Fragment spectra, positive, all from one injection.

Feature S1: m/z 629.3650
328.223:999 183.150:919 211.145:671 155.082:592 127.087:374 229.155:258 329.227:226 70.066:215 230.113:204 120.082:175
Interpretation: [M+H]+ of C32H48N6O7; a weak lead is CCC(C)C(NC(=O)C1CCCN1C(=O)C(Cc1ccccc1)NC(=O)C1CCCN1C(=O)CN)C(=O)NC(C(=O)O)C(C)C or something close to it. Class: Polypeptides. Elutes at 3.3 min.
Peak formulas, by exact mass: 230.113 C7H14N6O3+• | 229.155 C11H21N2O3+ | 211.145 C11H19N2O2+ | 183.150 C10H19N2O+ | 155.082 C7H11N2O2+ | 127.087 C6H11N2O+ | 120.082 C8H10N+ | 70.066 C4H8N+
Structure candidates for C32H48N6O7 [M+H]+, most likely first: CCC(C)C(NC(=O)C1CCCN1C(=O)C(Cc1ccccc1)NC(=O)C1CCCN1C(=O)CN)C(=O)NC(C(=O)O)C(C)C: 0.42 | CC(C)CC(NC(=O)C1CCCN1C(=O)C(Cc1ccccc1)NC(=O)C1CCCN1C(=O)CN)C(=O)NC(C(=O)O)C(C)C (in silico): 0.07 | something else: 0.51

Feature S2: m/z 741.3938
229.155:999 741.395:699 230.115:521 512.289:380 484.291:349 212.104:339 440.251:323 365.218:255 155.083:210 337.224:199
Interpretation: [M+H]+ of C36H52N8O9; a weak lead is CCC(C)C(NC(=O)C1CCCN1C(=O)CNC(=O)C1CCCN1C(=O)C(N)Cc1ccccc1)C(=O)N1CCCC1C(=O)NC(CC(N)=O)C(=O)O or something close to it. Elutes at 3.1 min.
Peak formulas, by exact mass: 741.395 C36H53N8O9+ (precursor) | 365.218 C17H33O8+ | 229.155 C11H21N2O3+ | 212.104 C9H14N3O3+ | 155.083 C7H11N2O2+
Structure candidates for C36H52N8O9 [M+H]+, most likely first: CCC(C)C(NC(=O)C1CCCN1C(=O)CNC(=O)C1CCCN1C(=O)C(N)Cc1ccccc1)C(=O)N1CCCC1C(=O)NC(CC(N)=O)C(=O)O: 0.35 | something else: 0.65

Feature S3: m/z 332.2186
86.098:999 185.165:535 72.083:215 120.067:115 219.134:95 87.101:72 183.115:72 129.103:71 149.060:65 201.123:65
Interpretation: C15H30N3O5+; most likely C15H29N3O5 as [M+H]+. No structure assigned. A better scan would help confirm this. Elutes at 1.1 min.
Peak formulas, by exact mass: 219.134 C9H19N2O4+ loss of C6H11NO | 185.165 C10H21N2O+ loss of C5H9NO4 | 149.060 C9H9O2+ loss of C6H21N3O3 | 129.103 C6H13N2O+ | 86.098 C5H12N+
Structure candidates for C15H29N3O5 [M+H]+, most likely first: Leu-Val-Thr, CC(C)CC(N)C(=O)NC(C(=O)NC(C(=O)O)C(C)O)C(C)C: 0.15 | Leu-Thr-Val, CC(C)CC(N)C(=O)NC(C(=O)NC(C(=O)O)C(C)C)C(C)O: 0.11 | Ile-Ser-Ile, CCC(C)C(N)C(=O)NC(CO)C(=O)NC(C(=O)O)C(C)CC: 0.06 | something else: 0.68

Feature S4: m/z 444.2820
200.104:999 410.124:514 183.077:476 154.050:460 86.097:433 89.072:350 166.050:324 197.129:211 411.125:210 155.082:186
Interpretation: Tentative composition C20H38N5O6+. Elutes at 2.8 min.
Peak formulas, by exact mass: 200.104 C8H14N3O3+ | 197.129 C10H17N2O2+ | 183.077 C8H11N2O3+ | 166.050 C8H8NO3+ | 155.082 C7H11N2O2+ | 154.050 C7H8NO3+ | 89.072 C3H9N2O+ | 86.097 C5H12N+

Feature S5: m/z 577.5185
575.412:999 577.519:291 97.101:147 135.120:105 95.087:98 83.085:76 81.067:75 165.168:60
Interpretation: Tentative composition C37H69O4+. A better scan would help confirm this. Some main peaks are unassigned, so the spectrum may be mixed. Elutes at 7.6 min.

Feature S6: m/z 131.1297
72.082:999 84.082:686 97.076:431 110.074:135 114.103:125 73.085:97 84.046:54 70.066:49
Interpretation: [M+H]+ of C5H14N4; a weak lead is Agmatine, N=C(N)NCCCCN or something close to it. Elutes at 0.2 min.

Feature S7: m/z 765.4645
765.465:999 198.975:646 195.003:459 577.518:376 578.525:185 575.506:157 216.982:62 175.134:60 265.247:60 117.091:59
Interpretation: Formula: undetermined. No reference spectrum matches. Elutes at 7.1 min.

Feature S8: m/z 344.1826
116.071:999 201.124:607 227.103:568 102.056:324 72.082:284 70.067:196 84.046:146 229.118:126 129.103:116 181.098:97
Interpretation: [M+H]+ of C15H25N3O6; a weak lead is Glu-Val-Pro, CC(C)C(NC(=O)C(N)CCC(=O)O)C(=O)N1CCCC1C(=O)O or something close to it. Class: Carboxylic acids and derivatives. Elutes at 0.7 min.
Peak formulas, by exact mass: 227.103 C10H15N2O4+ loss of C5H11NO2 | 201.124 C9H17N2O3+ loss of C6H9NO3 | 181.098 C9H13N2O2+ loss of C6H13NO4 | 129.103 C6H13N2O+ | 116.071 C5H10NO2+ | 102.056 C4H8NO2+ | 84.046 C4H6NO+ | 72.082 C4H10N+
Structure candidates for C15H25N3O6 [M+H]+, most likely first: Glu-Val-Pro, CC(C)C(NC(=O)C(N)CCC(=O)O)C(=O)N1CCCC1C(=O)O: 0.56 | something else: 0.44

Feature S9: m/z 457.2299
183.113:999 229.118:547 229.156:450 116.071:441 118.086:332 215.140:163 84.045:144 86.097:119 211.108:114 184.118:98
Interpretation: Tentative composition C20H33N4O8+. Elutes at 1.3 min.
Peak formulas, by exact mass: 229.156 C11H21N2O3+ | 229.118 C10H17N2O4+ | 215.140 C10H19N2O3+ | 211.108 C10H15N2O3+ | 183.113 C9H15N2O2+ | 118.086 C5H12NO2+ | 116.071 C5H10NO2+ | 86.097 C5H12N+ | 84.045 C4H6NO+

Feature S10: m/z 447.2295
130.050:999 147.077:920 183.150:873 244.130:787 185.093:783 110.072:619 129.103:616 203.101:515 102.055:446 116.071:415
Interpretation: Small ions: 147.077 C5H11N2O3+, 130.050 C5H8NO3+, 116.071 C5H10NO2+, 110.072 C5H8N3+, 102.055 C4H8NO2+. Formula: undetermined. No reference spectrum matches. Elutes at 2.4 min.

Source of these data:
Organism or sample type: Escherichia coli
Mass spectrometer: impact HD
Study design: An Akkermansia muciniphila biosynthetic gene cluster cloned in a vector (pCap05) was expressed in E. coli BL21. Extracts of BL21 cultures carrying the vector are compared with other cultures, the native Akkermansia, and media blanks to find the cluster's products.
Sample metadata: genotype: carries pCap05 vector with Akkermansia BGC; strain: BL21; extract: methanol-water (4:1)
Title: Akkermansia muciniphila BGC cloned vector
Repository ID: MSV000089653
